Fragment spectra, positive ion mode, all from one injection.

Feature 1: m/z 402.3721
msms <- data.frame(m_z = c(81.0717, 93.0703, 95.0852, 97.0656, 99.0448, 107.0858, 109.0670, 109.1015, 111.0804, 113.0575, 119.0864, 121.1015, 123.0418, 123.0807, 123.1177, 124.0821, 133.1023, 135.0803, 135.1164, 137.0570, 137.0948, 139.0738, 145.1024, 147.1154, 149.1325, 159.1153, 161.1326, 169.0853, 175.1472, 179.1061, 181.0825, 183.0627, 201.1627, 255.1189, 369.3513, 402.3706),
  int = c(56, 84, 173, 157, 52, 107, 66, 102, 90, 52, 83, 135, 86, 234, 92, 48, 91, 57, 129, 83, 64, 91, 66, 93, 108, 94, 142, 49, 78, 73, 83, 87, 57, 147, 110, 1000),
  ann = c(NA, "C7H9+", "C7H11+", "C6H9O+", NA, "C8H11+", NA, "C8H13+", "C7H11O+", NA, "C9H11+", "C9H13+", NA, NA, "C9H15+", NA, NA, "C9H11O+", "C10H15+", NA, NA, NA, NA, NA, "C11H17+", NA, "C12H17+", NA, "C13H19+", NA, NA, NA, "C15H21+", NA, NA, "C27H48NO+ precursor"))
What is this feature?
The ion is C27H48NO+. A better scan would help confirm this. (p = 0.97). RT 10.7 min.

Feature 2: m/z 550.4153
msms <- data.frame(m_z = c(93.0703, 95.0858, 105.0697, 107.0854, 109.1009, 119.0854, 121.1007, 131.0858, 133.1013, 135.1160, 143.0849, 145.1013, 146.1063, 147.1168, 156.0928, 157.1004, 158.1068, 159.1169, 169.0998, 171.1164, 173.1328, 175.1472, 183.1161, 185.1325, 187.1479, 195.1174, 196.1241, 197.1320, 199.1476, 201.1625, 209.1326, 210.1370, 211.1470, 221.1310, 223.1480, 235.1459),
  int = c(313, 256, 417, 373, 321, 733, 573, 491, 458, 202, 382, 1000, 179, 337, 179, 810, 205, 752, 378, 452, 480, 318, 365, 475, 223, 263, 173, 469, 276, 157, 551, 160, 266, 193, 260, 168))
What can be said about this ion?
By mass alone: 173.1328 C13H17+, 171.1164 C13H15+, 159.1169 C12H15+, 157.1004 C12H13+, 147.1168 C11H15+, 145.1013 C11H13+, 143.0849 C11H11+, 135.1160 C10H15+, 133.1013 C10H13+, 131.0858 C10H11+, 121.1007 C9H13+, 119.0854 C9H11+, 109.1009 C8H13+, 107.0854 C8H11+, 105.0697 C8H9+, 95.0858 C7H11+, 93.0703 C7H9+. No confident formula. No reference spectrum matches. RT 10.7 min.

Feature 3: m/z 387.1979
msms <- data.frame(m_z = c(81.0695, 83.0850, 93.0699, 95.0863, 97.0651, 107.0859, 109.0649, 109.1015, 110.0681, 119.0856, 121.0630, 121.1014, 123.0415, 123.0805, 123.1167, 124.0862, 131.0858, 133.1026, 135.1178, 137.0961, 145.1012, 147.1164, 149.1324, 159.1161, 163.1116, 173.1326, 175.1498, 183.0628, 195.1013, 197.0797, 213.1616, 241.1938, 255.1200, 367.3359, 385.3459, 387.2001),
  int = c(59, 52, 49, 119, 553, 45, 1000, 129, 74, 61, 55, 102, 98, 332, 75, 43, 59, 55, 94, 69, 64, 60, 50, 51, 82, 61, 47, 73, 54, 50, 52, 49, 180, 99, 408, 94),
  ann = c("C6H9+", "C6H11+", "C7H9+", "C7H11+", "C6H9O+", "C8H11+", "C7H9O+", "C8H13+", NA, "C9H11+", "C6H10NaO+", "C9H13+", NA, NA, "C9H15+", NA, "C10H11+", NA, "C10H15+", "C9H13O+", "C11H13+", "C11H15+", "C11H17+", "C12H15+", "C11H15O+", "C13H17+", NA, "C7H12NaO4+", "C11H15O3+", NA, NA, NA, "C11H20NaO5+", NA, NA, "C17H32NaO8+ precursor"))
Which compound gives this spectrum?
Ion formula probably C17H32NaO8+. A better scan would help confirm this. (p = 0.66). RT 10.6 min.

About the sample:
Source given for the study: Homo sapiens
MS platform: maXis
Extract: ethanol
Method: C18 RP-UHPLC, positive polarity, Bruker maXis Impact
Dataset: CIAO C18-LC-MS/MS Positive Polarity
Tags: fecal, plasma, food
